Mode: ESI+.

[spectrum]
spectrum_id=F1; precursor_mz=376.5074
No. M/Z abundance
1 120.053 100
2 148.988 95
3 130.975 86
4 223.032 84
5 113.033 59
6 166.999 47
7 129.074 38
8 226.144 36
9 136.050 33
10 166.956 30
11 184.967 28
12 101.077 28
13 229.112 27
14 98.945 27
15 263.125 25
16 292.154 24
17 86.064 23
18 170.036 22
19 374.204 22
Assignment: Likely inorganic or metal-containing ion. This scan alone may not settle the call. Elutes at 4.3 min.

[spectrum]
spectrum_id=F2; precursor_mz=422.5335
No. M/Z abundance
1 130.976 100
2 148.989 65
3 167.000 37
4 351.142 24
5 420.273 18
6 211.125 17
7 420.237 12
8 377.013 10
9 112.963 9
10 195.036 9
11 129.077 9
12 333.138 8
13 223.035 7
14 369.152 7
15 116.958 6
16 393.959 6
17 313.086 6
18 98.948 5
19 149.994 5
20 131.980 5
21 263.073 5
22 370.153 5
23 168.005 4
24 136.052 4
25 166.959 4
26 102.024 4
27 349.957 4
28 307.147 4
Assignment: Likely inorganic or metal-containing ion. This scan alone may not settle the call. Elutes at 4.3 min.

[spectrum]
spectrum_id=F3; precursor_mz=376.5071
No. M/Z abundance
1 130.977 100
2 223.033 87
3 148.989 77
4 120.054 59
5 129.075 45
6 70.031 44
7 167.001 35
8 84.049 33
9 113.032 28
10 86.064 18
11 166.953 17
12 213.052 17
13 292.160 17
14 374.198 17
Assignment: Likely inorganic or metal-containing ion. This scan alone may not settle the call. Elutes at 4.3 min.

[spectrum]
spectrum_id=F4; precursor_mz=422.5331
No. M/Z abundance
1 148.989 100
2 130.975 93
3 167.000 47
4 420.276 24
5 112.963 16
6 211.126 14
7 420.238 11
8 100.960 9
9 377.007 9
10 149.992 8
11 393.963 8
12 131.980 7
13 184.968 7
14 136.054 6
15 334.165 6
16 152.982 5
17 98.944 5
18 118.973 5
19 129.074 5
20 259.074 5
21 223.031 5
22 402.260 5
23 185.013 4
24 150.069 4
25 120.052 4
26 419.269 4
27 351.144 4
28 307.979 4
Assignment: Likely inorganic or metal-containing ion. Elutes at 4.3 min.

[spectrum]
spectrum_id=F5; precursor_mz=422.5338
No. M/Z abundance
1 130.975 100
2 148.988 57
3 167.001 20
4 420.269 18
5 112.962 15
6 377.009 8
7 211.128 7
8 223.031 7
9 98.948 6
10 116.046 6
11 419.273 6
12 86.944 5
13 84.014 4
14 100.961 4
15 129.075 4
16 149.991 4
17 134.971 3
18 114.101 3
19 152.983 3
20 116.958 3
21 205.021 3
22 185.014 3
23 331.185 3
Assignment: Likely inorganic or metal-containing ion. Elutes at 4.4 min.

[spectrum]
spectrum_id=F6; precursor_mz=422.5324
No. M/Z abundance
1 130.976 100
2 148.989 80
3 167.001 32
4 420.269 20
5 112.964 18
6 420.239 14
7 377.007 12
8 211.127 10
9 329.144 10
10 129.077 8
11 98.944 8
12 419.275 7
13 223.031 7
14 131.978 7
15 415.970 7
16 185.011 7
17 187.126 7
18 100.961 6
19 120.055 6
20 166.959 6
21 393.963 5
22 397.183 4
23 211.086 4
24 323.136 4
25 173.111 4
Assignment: Likely inorganic or metal-containing ion. Elutes at 4.4 min.

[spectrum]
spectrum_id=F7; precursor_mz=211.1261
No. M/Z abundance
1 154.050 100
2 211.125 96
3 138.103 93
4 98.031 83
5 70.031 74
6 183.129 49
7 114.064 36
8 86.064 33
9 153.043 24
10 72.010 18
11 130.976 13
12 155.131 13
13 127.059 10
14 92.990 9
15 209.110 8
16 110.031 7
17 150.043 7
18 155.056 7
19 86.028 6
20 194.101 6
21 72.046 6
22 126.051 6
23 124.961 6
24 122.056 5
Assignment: No formula scored well. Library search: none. Elutes at 4.5 min.

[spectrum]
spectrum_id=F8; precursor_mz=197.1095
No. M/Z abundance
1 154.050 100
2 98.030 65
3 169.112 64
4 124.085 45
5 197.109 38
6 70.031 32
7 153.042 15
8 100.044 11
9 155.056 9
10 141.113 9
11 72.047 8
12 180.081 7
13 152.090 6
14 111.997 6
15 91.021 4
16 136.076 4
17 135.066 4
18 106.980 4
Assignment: No formula scored well. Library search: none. Elutes at 4.6 min.

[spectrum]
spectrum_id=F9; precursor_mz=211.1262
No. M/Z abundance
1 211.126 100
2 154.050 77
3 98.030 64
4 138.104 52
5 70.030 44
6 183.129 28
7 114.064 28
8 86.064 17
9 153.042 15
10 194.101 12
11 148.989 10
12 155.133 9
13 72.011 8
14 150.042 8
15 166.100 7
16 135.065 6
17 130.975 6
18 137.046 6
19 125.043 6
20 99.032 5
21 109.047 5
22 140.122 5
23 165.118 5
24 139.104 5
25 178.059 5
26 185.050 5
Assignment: No formula scored well. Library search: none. Elutes at 4.6 min.

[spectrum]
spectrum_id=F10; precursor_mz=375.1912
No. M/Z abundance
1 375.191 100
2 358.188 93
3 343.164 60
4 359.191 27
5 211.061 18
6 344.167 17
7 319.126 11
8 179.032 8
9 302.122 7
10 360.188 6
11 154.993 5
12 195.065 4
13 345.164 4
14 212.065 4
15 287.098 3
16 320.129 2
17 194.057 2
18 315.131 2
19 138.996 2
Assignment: Best ion formula, uncertain: C20H27N2O5+. Another ion of the same compound would help confirm this. Elutes at 4.6 min.

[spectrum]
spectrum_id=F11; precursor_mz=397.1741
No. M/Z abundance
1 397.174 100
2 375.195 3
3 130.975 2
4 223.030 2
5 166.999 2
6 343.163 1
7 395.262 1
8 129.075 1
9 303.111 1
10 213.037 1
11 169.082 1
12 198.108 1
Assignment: Best ion formula, uncertain: C20H26N2NaO5+. This scan alone may not settle the call. Elutes at 4.6 min.

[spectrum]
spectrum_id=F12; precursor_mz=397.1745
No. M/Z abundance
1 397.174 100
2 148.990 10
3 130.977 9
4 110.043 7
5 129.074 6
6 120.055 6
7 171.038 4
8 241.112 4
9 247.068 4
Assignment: Best ion formula, uncertain: C20H26N2NaO5+. This scan alone may not settle the call. Elutes at 4.6 min.

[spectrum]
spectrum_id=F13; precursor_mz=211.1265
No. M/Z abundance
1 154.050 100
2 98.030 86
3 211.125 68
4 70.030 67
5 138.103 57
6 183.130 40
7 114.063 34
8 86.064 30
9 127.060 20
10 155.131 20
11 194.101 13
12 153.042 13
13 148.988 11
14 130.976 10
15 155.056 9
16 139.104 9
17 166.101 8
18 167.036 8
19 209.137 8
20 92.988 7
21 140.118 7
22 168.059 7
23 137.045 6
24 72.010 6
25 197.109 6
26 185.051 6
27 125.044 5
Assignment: No formula scored well. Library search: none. Elutes at 4.7 min.

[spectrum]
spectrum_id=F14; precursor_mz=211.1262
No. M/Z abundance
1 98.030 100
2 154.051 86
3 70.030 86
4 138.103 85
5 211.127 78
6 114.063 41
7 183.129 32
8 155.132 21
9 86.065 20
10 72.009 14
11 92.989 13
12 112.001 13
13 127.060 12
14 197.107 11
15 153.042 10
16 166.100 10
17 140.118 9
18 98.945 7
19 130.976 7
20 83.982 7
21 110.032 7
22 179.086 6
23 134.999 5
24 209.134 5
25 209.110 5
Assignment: No formula scored well. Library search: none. Elutes at 4.7 min.

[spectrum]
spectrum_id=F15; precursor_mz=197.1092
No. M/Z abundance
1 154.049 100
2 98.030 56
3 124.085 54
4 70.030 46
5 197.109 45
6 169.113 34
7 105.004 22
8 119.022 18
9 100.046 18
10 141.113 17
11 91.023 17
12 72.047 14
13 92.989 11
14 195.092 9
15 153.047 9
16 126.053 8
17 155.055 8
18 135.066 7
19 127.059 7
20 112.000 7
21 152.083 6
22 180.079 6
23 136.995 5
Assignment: No formula scored well. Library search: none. Elutes at 4.7 min.

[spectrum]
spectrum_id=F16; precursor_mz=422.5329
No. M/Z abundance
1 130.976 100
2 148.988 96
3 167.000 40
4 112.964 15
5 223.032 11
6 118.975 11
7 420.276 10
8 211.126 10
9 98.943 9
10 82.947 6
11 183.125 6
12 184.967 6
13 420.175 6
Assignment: Likely inorganic or metal-containing ion. Elutes at 4.9 min.

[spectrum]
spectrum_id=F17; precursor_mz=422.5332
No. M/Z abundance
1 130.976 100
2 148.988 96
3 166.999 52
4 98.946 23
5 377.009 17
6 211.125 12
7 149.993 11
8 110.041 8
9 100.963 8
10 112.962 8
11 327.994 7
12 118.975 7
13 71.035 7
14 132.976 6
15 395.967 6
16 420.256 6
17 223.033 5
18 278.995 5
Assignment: Likely inorganic or metal-containing ion. Elutes at 4.9 min.

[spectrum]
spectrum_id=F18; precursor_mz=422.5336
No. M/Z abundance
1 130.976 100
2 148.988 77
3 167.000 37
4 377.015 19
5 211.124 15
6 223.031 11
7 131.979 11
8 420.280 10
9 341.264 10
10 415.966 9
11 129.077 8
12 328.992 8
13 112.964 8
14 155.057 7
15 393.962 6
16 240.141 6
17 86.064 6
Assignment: Likely inorganic or metal-containing ion. Elutes at 5.0 min.

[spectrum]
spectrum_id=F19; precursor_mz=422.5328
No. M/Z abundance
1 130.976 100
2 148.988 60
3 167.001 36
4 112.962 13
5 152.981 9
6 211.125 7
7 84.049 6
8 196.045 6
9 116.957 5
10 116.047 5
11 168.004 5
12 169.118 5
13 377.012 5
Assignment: Likely inorganic or metal-containing ion. Elutes at 5.0 min.

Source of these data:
Sample origin: Staphylococcus sp.
Mass spectrometer: impact HD
This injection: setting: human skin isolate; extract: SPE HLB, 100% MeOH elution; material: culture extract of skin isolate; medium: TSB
Project: Human Skin Microbiome Isolates
Accession: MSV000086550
